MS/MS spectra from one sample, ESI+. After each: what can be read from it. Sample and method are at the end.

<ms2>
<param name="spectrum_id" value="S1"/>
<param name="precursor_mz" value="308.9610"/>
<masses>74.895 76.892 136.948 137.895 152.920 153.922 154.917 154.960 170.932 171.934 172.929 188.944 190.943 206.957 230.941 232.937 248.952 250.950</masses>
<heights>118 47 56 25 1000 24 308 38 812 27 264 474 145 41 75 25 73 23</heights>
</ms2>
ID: Reads as inorganic or metal-containing ion. Eluted at 252 s.

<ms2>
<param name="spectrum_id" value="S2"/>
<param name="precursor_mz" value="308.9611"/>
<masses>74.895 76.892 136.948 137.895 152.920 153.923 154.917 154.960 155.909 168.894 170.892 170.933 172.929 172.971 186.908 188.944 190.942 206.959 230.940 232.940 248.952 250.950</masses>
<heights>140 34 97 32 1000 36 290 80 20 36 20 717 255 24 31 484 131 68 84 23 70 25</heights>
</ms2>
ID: Reads as inorganic or metal-containing ion. Eluted at 154 s.

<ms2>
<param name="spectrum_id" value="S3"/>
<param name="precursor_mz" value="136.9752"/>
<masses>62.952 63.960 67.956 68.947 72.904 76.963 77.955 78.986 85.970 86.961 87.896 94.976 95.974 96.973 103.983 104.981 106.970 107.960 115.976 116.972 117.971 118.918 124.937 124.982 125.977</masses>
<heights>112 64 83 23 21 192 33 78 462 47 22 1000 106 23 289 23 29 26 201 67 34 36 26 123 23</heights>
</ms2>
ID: Reads as inorganic or metal-containing ion. Eluted at 168 s.

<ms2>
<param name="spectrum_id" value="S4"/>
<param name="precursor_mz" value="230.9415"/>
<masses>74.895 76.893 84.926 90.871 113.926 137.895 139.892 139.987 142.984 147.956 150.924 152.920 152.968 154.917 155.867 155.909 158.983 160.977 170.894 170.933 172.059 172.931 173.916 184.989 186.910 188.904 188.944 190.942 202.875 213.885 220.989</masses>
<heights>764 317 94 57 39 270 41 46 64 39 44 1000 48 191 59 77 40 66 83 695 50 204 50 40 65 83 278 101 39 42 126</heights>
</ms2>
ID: Reads as inorganic or metal-containing ion. Eluted at 219 s.

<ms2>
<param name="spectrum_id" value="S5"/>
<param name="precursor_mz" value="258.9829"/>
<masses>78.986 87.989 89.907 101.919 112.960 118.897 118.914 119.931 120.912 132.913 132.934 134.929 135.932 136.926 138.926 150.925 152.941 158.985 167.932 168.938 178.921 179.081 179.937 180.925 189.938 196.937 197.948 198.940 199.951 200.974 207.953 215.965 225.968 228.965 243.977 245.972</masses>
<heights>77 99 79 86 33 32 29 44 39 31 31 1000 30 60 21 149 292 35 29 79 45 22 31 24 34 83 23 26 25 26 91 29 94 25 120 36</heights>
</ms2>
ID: Reads as inorganic or metal-containing ion. Eluted at 157 s.

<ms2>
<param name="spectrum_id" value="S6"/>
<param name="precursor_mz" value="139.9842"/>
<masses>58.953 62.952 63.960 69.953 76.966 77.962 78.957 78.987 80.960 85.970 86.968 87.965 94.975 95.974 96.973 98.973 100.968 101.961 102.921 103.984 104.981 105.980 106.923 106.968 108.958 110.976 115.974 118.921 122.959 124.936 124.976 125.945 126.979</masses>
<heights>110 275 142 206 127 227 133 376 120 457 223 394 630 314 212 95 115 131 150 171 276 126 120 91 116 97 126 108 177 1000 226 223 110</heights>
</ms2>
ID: Reads as inorganic or metal-containing ion. Eluted at 219 s.

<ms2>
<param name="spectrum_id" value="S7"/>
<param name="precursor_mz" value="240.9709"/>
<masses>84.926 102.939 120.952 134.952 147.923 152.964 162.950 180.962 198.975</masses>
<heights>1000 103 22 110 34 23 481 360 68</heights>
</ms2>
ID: Reads as inorganic or metal-containing ion. Eluted at 265 s.

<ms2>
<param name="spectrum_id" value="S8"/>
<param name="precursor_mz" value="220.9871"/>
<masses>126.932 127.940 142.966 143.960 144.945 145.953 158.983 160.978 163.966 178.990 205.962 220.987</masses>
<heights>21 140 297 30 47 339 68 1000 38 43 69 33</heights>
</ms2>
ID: Reads as inorganic or metal-containing ion. Eluted at 210 s.

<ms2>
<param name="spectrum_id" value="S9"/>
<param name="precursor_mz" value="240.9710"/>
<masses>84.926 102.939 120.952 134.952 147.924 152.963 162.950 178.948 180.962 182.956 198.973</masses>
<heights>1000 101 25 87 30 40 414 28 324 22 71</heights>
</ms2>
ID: Reads as inorganic or metal-containing ion. Eluted at 228 s.

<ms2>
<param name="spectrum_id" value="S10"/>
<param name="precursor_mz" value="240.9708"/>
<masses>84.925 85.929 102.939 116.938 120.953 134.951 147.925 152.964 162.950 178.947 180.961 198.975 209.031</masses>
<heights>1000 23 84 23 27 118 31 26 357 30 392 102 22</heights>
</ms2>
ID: Reads as inorganic or metal-containing ion. Eluted at 193 s.

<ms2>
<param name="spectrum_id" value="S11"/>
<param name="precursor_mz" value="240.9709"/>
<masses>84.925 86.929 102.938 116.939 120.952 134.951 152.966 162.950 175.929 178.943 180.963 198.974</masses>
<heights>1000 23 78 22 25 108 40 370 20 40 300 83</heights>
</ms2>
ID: Reads as inorganic or metal-containing ion. Eluted at 154 s.

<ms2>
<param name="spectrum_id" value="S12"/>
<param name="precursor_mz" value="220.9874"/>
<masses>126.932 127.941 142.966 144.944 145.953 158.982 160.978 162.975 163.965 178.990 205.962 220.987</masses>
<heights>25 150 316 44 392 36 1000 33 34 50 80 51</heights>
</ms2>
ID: Reads as inorganic or metal-containing ion. Eluted at 171 s.

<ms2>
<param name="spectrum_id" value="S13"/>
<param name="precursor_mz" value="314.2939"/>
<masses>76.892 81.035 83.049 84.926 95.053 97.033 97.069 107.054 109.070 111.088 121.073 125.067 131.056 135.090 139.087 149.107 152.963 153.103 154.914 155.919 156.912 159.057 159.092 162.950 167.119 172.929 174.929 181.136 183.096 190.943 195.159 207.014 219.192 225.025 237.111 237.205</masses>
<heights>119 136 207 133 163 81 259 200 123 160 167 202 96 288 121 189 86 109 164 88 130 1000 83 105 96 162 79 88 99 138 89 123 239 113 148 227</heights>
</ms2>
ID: Formula: undetermined. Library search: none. Eluted at 274 s.

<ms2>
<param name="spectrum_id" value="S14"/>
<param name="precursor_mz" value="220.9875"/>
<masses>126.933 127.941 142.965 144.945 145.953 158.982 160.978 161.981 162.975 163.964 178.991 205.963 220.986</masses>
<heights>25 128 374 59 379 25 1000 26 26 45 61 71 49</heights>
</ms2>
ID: Reads as inorganic or metal-containing ion. Eluted at 243 s.

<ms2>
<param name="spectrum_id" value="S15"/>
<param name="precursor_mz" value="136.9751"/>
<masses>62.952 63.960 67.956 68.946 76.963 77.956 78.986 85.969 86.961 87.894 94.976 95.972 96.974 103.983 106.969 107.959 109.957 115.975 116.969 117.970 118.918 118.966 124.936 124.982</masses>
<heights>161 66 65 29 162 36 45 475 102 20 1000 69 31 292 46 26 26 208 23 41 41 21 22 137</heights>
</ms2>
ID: Reads as inorganic or metal-containing ion. Eluted at 241 s.

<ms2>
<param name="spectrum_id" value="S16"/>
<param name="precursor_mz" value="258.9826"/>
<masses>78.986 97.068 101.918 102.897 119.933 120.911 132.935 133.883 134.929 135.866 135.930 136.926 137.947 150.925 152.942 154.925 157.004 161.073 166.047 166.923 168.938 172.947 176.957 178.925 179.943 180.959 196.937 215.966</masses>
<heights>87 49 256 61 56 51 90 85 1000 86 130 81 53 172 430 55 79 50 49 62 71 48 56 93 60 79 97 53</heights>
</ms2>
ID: Reads as inorganic or metal-containing ion. Eluted at 270 s.

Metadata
Organism or sample type: Rivulariaceae (cyanobacteria)
Acquired on: maXis
Method: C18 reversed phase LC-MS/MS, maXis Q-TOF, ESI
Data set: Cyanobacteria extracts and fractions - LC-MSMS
